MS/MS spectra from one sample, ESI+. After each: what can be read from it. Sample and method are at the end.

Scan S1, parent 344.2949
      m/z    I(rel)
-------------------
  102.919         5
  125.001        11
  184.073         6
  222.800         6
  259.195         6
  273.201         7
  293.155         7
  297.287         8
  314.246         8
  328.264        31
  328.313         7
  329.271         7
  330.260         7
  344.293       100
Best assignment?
Ion formula probably C23H38NO+. This scan alone may not settle the call. Retention 10.3 min.

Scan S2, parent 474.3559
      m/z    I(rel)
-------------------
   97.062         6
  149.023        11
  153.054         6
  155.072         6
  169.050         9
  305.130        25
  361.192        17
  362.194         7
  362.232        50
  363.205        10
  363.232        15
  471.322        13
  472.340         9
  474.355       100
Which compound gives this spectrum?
Ion formula probably C29H48NO4+. This scan alone may not settle the call. Retention 9.8 min.

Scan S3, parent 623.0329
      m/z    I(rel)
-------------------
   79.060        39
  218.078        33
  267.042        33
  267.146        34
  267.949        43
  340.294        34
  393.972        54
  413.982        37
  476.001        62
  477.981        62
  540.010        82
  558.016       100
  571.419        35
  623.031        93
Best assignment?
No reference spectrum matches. No formula scored well. Retention 8.7 min.

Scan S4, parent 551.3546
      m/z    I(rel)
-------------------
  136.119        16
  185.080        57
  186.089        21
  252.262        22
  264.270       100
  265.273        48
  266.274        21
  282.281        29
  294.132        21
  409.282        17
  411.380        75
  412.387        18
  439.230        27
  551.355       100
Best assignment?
Ion formula probably C29H52NaO8+. This scan alone may not settle the call. Retention 9.3 min.

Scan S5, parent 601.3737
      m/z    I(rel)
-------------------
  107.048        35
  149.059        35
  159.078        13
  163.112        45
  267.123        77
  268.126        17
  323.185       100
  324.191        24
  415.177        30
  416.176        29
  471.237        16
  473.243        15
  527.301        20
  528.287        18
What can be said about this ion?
Ion C35H53O8+, likely [M+H]+ of C35H52O8; structure open. Likely class: Benzene and substituted derivatives. Retention 8.5 min.
Annotated peaks: 107.048: C7H7O+; 149.059: C9H9O2+; 163.112: C11H15O+; 267.123: C14H19O5+; 323.185: C18H27O5+; 415.177: C23H27O7+ (C12H26O lost); 471.237: C27H35O7+ (C8H18O lost); 527.301: C31H43O7+ (C4H10O lost)
Structure candidates for C35H52O8 [M+H]+, most likely first: CC(C)(C)c1cc(CCC(=O)OCC(CO)(CO)COC(=O)CCc2cc(C(C)(C)C)c(O)c(C(C)(C)C)c2)ccc1O (in silico), p=0.12; something else, p=0.88

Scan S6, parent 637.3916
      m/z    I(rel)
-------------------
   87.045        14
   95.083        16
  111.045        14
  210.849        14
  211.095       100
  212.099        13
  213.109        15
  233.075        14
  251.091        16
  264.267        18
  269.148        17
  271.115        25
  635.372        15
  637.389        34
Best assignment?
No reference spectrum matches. No formula scored well. Fragments with one fitting formula: 111.045 C6H7O2+, 87.045 C4H7O2+. Retention 9.3 min.

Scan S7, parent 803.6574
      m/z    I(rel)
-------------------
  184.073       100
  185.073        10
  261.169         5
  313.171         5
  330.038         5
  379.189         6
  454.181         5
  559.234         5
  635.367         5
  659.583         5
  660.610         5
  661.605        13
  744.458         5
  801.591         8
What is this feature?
Ion formula probably C45H92N2O7P+. This scan alone may not settle the call. Retention 9.4 min.
Annotated peaks: 184.073: C5H15NO4P+

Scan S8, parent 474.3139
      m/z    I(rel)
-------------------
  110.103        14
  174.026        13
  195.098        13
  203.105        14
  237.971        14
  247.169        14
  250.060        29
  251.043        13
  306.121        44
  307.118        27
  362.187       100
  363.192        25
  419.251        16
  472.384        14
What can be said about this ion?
Ion formula probably C28H45NO3P+. This scan alone may not settle the call. Some main peaks are unassigned, so the spectrum may be mixed. Retention 9.0 min.

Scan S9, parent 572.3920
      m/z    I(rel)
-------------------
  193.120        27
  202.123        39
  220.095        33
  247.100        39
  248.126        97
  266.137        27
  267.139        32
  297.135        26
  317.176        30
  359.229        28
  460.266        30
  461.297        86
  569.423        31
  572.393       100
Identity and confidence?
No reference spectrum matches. No formula scored well. Retention 9.9 min.

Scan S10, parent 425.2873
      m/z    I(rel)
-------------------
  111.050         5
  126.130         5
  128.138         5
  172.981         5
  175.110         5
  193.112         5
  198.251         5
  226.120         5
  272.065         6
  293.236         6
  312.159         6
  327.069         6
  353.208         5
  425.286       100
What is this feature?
Ion formula probably C22H42NaO6+. Another ion of the same compound would help confirm this. Retention 8.6 min.

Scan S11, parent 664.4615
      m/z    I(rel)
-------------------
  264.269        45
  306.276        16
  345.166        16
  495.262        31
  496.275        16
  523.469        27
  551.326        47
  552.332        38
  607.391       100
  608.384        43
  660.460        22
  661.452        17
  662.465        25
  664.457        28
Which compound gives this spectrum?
Ion formula probably C42H64O4P+. The selected precursor is its M+1 isotope peak. Retention 10.0 min.

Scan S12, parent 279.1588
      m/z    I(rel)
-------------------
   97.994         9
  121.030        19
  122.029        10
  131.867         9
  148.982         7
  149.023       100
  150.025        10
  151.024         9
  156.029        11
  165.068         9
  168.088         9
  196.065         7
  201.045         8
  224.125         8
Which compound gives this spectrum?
Ion C16H23O4+, likely [M+H]+ of C16H22O4; structure open. Likely class: Benzene and substituted derivatives. Retention 9.8 min.
Annotated peaks: 149.023: C8H5O3+ (C8H18O lost)
Structure candidates for C16H22O4 [M+H]+, most likely first: Octyl hydrogen phthalate, CCCCCCCCOC(=O)c1ccccc1C(=O)O, p=0.13; Diisobutyl phthalate, CC(C)COC(=O)c1ccccc1C(=O)OCC(C)C, p=0.06; Dibutyl phthalate, CCCCOC(=O)c1ccccc1C(=O)OCCCC, p=0.03; something else, p=0.78

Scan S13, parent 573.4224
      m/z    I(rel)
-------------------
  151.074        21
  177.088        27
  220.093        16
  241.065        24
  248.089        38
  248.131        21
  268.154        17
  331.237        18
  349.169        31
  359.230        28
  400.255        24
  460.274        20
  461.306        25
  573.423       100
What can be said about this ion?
Ion formula probably C32H58N2NaO5+. Another ion of the same compound would help confirm this. Retention 9.9 min.

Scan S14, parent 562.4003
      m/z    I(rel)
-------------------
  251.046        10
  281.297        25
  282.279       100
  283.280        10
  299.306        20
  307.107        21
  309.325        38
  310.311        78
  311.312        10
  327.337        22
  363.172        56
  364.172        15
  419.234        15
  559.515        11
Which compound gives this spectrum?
Ion formula probably C33H57NO4P+. Retention 10.4 min.
Annotated peaks: 251.046: C12H12O4P+; 282.279: C18H36NO+; 307.107: C16H20O4P+; 310.311: C20H40NO+; 363.172: C20H28O4P+ (C13H29N lost); 419.234: C24H36O4P+ (C9H21N lost)
Structure candidates for C33H53O4P [M+NH4]+, most likely first: bis(2,4-ditert-butylphenyl) pentyl phosphate, CCCCCOP(=O)(Oc1ccc(C(C)(C)C)cc1C(C)(C)C)Oc1ccc(C(C)(C)C)cc1C(C)(C)C, p=0.12; something else, p=0.88

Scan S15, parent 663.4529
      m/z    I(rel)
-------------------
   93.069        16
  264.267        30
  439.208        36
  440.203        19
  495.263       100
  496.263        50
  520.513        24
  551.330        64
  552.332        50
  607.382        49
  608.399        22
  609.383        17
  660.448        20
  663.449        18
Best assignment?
Ion C42H64O4P+, likely [M+H]+ of C42H63O4P; structure open. Retention 9.5 min.

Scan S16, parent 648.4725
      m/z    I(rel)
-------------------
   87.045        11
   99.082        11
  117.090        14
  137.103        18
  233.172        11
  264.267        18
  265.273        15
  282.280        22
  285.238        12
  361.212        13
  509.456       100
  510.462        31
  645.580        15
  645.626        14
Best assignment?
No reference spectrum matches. No formula scored well. Fragments with one fitting formula: 99.082 C6H11O+, 87.045 C4H7O2+. Retention 8.9 min.

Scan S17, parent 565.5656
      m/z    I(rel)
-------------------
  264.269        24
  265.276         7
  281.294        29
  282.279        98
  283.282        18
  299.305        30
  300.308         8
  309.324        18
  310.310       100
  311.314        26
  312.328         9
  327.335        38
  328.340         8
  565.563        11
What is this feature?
Likely N-[2-(hexadecanoylamino)ethyl]octadecanamide, CCCCCCCCCCCCCCCCCC(=O)NCCNC(=O)CCCCCCCCCCCCCCC or a close isomer (C36H72N2O2, [M+H]+). Retention 10.2 min.
Annotated peaks: 264.269: C18H34N+; 281.294: C18H37N2+; 282.279: C18H36NO+; 299.305: C18H39N2O+; 309.324: C20H41N2+; 310.310: C20H40NO+; 312.328: C20H42NO+; 327.335: C20H43N2O+; 565.563: C36H73N2O2+ precursor
Structure candidates for C36H72N2O2 [M+H]+, most likely first: N-[2-(hexadecanoylamino)ethyl]octadecanamide, CCCCCCCCCCCCCCCCCC(=O)NCCNC(=O)CCCCCCCCCCCCCCC, p=0.70; something else, p=0.30

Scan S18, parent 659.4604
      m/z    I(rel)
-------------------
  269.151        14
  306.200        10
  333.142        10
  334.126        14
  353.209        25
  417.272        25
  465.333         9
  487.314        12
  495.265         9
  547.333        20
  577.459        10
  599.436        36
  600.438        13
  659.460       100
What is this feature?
Ion C36H64N2NaO7+, likely [M+Na]+ of C36H64N2O7; structure open. This scan alone may not settle the call. Retention 9.7 min.
Annotated peaks: 487.314: C26H44N2NaO5+ (C10H20O2 lost); 547.333: C28H48N2NaO7+ (C8H16 lost); 599.436: C34H60N2NaO5+ (C2H4O2 lost); 659.460: C36H64N2NaO7+ precursor

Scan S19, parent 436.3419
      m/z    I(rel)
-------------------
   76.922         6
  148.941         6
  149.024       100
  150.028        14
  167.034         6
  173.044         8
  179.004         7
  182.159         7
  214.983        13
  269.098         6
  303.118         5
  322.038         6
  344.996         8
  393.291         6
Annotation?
Ion formula probably C26H46NO4+. Likely class: Benzene and substituted derivatives. Retention 9.8 min.
Annotated peaks: 149.024: C8H5O3+; 167.034: C8H7O4+

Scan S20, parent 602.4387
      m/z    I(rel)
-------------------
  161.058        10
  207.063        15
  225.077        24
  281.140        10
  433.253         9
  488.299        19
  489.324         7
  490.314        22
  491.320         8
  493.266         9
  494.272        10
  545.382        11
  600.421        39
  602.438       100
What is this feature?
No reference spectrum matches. No formula scored well. Retention 10.3 min.

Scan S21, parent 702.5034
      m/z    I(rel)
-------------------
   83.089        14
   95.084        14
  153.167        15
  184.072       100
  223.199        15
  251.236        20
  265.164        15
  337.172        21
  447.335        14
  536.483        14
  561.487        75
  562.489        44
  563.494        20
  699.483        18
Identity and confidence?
Ion formula probably C38H73NO8P+. Retention 9.3 min.
Annotated peaks: 184.072: C5H15NO4P+; 251.236: C17H31O+; 561.487: C36H65O4+ (C2H8NO4P lost)

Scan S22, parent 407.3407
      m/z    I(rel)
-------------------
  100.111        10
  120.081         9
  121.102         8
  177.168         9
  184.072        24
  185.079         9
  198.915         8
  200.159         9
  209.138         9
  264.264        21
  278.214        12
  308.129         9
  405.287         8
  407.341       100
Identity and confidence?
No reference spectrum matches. No formula scored well. Fragments with one fitting formula: 121.102 C9H13+, 120.081 C8H10N+, 100.111 C6H14N+. Commonly read as 120.081 (phenylalanine immonium), though other structures fit. Retention 8.8 min.

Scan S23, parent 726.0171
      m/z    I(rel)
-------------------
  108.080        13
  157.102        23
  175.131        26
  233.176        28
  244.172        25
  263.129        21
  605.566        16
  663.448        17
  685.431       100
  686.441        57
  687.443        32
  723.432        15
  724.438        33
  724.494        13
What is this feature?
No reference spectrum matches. No formula scored well. Fragments with one fitting formula: 157.102 C12H13+. Retention 9.4 min.

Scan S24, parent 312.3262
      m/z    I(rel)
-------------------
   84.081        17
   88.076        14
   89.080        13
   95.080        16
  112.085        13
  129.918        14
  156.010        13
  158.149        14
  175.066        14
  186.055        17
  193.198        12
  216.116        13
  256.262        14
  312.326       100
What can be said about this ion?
Ion formula probably C20H42NO+. Some main peaks are unassigned, so the spectrum may be mixed. Retention 9.9 min.

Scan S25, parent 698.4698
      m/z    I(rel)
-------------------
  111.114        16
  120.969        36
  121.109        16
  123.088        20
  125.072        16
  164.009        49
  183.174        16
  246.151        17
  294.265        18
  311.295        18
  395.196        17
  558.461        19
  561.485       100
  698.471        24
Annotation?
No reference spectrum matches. No formula scored well. Fragments with one fitting formula: 125.072 C6H9N2O+. Retention 9.5 min.

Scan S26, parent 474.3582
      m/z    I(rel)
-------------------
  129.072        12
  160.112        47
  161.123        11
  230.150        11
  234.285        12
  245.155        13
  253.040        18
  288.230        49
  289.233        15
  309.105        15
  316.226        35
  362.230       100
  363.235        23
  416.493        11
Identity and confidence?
Ion formula probably C29H48NO4+. Retention 10.3 min.
Annotated peaks: 160.112: C11H14N+; 245.155: C16H21O2+; 316.226: C20H30NO2+ (C9H18O2 lost); 362.230: C21H32NO4+ (C8H16 lost)

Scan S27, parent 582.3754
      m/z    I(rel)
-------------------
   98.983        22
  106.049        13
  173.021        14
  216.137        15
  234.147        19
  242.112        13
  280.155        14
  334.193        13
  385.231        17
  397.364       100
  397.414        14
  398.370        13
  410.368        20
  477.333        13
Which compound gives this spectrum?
Ion formula probably C28H57NO9P+. Retention 8.8 min.

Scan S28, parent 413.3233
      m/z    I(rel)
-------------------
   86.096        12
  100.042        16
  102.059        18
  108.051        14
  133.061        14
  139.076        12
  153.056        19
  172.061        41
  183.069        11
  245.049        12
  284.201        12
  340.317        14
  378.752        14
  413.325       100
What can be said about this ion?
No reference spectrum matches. No formula scored well. Fragments with one fitting formula: 86.096 C5H12N+. Commonly read as 86.096 (leucine or isoleucine immonium), though other structures fit. Retention 8.6 min.

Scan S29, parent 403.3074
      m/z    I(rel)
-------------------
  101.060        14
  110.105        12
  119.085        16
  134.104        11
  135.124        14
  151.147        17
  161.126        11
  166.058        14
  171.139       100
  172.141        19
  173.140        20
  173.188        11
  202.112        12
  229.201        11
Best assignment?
[M+H]+ of C22H42O6; best candidate, uncertain: Triethylene glycol bis(2-ethylhexanoate), CCCCC(CC)C(=O)OCCOCCOCCOC(=O)C(CC)CCCC. Retention 8.6 min.

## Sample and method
Study organism: Homo sapiens
Acquired on: maXis
Study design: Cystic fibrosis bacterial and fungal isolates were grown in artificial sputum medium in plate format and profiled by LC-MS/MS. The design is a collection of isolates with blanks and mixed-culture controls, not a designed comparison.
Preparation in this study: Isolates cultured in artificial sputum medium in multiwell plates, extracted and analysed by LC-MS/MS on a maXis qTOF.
Material: culture
Medium: artificial sputum medium
Dataset: CF Strains ASM Media
Tags: Cystic Fibrosis, isolates, pathogen
Repository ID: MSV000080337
